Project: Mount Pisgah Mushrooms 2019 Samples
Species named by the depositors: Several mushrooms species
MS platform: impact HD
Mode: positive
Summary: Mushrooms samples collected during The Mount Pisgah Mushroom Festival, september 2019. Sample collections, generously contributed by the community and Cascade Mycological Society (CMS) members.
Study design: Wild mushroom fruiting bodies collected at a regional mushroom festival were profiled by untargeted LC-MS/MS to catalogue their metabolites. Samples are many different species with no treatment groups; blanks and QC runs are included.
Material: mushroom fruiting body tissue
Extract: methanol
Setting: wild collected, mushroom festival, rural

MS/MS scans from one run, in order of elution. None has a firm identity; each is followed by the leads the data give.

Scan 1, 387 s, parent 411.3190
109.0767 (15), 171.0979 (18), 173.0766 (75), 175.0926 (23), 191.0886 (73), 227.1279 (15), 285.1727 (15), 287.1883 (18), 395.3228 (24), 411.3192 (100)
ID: Small ions: 109.0767 C6H9N2+.

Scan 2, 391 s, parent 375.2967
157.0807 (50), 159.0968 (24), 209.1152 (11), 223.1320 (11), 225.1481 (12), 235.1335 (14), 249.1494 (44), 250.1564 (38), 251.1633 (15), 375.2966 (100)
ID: No annotation.

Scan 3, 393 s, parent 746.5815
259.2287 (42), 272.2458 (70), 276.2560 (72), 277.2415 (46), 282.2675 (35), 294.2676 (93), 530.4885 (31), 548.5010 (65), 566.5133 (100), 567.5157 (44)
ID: A weak lead: HexCer 35:1;O4, C41H79NO10, [M+H]+.
Fragment ions: 259.2287: C18H29N+•; 277.2415: C18H31NO+•; 548.5010: C35H66NO3+; 566.5133: C35H68NO4+

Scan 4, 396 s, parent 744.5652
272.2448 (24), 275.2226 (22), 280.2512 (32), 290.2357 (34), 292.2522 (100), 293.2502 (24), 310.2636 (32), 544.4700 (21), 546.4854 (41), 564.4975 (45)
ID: Neutral losses: C6H12O6 to 564.4975.

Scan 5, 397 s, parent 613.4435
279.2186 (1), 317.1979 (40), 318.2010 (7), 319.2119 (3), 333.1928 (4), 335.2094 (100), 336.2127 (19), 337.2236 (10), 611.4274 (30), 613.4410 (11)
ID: Best ion formula, uncertain: C36H62NaO6+. A better scan would help confirm this. Some main peaks are unassigned, so the spectrum may be mixed.

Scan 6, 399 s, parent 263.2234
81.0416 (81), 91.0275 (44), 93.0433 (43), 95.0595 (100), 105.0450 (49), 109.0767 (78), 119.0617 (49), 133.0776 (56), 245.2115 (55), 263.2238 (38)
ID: Best ion formula, uncertain: C14H31O4+. May be an in-source fragment. Some main peaks are unassigned, so the spectrum may be mixed.

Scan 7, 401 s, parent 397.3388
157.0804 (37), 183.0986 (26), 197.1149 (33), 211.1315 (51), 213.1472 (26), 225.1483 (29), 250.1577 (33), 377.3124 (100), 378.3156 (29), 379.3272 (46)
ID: Neutral losses: H2O to 379.3272.

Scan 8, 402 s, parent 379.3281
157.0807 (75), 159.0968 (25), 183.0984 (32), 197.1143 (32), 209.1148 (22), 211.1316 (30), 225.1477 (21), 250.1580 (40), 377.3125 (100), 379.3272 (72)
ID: No confident match or formula.
